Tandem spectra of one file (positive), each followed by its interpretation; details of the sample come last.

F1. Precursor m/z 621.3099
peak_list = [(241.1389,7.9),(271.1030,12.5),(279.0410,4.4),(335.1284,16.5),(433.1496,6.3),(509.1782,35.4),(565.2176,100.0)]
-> Ion formula C33H51O7P2+; adduct and structure open. A better scan would help confirm this. Some main peaks are unassigned, so the spectrum may be mixed. It comes off at 39.8 min.

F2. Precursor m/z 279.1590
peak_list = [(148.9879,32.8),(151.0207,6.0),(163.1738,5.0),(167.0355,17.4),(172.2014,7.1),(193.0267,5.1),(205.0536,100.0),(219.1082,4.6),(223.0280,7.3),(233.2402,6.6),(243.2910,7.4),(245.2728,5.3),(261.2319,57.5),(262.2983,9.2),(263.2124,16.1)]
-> Ion formula C16H23O4+; adduct and structure open. A better scan would help confirm this. Some main peaks are unassigned, so the spectrum may be mixed. It comes off at 39.7 min.

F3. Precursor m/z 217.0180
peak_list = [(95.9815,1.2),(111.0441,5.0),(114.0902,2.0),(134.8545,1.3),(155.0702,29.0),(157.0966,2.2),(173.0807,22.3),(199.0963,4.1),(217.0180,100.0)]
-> By mass alone: 111.0441 C6H7O2+. It comes off at 39.2 min.

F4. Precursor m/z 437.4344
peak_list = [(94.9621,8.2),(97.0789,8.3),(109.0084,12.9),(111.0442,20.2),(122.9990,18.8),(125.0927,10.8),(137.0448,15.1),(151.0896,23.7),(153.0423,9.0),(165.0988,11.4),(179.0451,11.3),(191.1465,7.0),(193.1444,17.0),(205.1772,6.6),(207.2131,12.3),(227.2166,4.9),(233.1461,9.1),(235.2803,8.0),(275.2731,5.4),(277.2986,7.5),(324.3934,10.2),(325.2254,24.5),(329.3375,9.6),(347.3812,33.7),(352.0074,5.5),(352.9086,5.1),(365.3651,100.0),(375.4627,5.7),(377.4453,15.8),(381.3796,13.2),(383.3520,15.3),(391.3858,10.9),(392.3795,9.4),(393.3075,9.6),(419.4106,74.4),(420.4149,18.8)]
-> Ion formula probably C29H57O2+. A better scan would help confirm this. Some main peaks are unassigned, so the spectrum may be mixed. It comes off at 39.1 min.

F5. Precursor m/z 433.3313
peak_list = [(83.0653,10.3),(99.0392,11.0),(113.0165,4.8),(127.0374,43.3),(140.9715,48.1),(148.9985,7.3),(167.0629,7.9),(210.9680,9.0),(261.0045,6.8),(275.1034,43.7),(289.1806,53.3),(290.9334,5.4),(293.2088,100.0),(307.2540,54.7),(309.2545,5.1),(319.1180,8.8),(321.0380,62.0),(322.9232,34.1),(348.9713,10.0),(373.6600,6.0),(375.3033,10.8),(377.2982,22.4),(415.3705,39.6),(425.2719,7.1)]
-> Ion formula probably C27H45O4+. A better scan would help confirm this. Some main peaks are unassigned, so the spectrum may be mixed. It comes off at 40.0 min.

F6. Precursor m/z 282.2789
peak_list = [(95.0853,7.8,"C7H11+"),(97.0645,3.6,"C6H9O+"),(97.1009,11.9,"C7H13+"),(100.0755,5.8,"C5H10NO+"),(107.0854,2.8,"C8H11+"),(109.1011,7.0,"C8H13+"),(111.0803,4.7,"C7H11O+"),(111.1167,8.7,"C8H15+"),(114.0912,10.1,"C6H12NO+"),(121.1011,7.1,"C9H13+"),(123.1169,3.6,"C9H15+"),(125.0961,5.3,"C8H13O+"),(125.1325,3.4,"C9H17+"),(128.1070,8.1,"C7H14NO+"),(135.1169,10.8,"C10H15+"),(137.1325,2.7,"C10H17+"),(139.1118,4.8,"C9H15O+"),(142.1227,6.3,"C8H16NO+"),(149.1325,10.3,"C11H17+"),(151.1480,2.6,"C11H19+"),(153.1274,3.5,"C10H17O+"),(156.1383,4.6,"C9H18NO+"),(163.1481,6.8),(165.1637,2.5,"C12H21+"),(167.1432,2.7,"C11H19O+"),(170.1540,3.7,"C10H20NO+"),(177.1638,5.1),(181.1587,2.1,"C12H21O+"),(184.1696,3.7,"C11H22NO+"),(191.1793,4.2),(198.1854,4.0,"C12H24NO+"),(212.2011,3.5,"C13H26NO+"),(226.2166,2.9,"C14H28NO+"),(247.2422,35.2,"C18H31+"),(265.2525,31.4,"C18H33O+"),(282.2792,100.0,"C18H36NO+ precursor")]
-> A weak lead: FA 18:1 amide, C18H35NO, [M+H]+. It comes off at 39.7 min.

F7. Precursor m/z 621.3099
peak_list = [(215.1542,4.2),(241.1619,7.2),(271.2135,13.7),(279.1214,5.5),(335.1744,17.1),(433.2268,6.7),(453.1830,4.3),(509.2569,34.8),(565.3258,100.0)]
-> Ion formula C33H51O7P2+; adduct and structure open. A better scan would help confirm this. It comes off at 38.7 min.

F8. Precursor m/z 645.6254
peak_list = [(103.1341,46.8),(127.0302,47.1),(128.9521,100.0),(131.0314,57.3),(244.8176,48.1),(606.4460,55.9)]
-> Ion formula probably C40H82N2NaO2+. Another ion of the same compound would help confirm this. It comes off at 38.9 min.

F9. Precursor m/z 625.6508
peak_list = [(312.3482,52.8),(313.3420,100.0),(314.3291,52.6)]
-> Ion formula probably C40H83N2O2+. What was isolated is the M+2 isotope of that ion. It comes off at 39.0 min.

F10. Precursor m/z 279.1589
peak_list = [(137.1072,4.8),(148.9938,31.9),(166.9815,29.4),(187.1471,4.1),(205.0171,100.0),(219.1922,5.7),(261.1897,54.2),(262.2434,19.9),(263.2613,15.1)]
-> Ion formula C16H23O4+; adduct and structure open. A better scan would help confirm this. Some main peaks are unassigned, so the spectrum may be mixed. It comes off at 38.5 min.

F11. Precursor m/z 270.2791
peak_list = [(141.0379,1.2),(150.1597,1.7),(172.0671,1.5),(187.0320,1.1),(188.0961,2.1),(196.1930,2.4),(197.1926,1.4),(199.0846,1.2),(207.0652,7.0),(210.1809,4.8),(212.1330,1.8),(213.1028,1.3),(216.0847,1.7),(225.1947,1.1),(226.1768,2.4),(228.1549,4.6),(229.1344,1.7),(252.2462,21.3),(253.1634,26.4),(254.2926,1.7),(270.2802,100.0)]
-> Ion formula probably C17H36NO+. A better scan would help confirm this. It comes off at 39.5 min.

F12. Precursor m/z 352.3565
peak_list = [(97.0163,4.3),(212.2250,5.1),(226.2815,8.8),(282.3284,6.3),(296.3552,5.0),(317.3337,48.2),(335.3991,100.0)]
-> Ion formula probably C23H46NO+. A better scan would help confirm this. Some main peaks are unassigned, so the spectrum may be mixed. It comes off at 38.4 min.

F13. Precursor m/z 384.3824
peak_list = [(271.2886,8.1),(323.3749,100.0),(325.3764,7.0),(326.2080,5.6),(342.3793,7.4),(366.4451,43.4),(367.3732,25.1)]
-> Ion formula probably C24H50NO2+. It comes off at 40.1 min.

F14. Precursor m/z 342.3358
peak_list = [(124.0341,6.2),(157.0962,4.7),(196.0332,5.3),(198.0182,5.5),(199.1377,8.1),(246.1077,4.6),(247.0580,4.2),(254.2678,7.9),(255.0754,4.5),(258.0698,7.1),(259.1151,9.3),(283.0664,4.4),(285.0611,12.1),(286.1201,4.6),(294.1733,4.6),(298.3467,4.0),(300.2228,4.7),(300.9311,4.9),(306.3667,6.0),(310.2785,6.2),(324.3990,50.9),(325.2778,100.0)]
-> Ion formula C21H44NO2+; adduct and structure open. A better scan would help confirm this. It comes off at 40.1 min.

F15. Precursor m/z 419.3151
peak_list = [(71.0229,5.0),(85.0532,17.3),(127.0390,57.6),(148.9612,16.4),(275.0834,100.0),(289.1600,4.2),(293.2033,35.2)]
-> Ion formula probably C26H43O4+. Some main peaks are unassigned, so the spectrum may be mixed. It comes off at 39.7 min.

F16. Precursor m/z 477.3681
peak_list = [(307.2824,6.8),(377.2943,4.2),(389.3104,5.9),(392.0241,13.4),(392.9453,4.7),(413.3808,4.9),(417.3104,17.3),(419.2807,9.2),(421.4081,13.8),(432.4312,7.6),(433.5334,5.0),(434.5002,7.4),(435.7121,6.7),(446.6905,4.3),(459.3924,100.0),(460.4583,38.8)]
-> Ion formula probably C28H49N2O4+. A better scan would help confirm this. It comes off at 38.8 min.

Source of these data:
Source: Homo sapiens
Instrument: LTQ Orbitrap Velos
Preparation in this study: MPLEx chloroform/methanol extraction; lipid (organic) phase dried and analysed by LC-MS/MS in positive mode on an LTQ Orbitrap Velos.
Method: lipidomics, positive mode
Treatment: MERS-CoV delta35 mutant infection
Time: 18 hours
Material: Calu-3 2B4 cells
Title: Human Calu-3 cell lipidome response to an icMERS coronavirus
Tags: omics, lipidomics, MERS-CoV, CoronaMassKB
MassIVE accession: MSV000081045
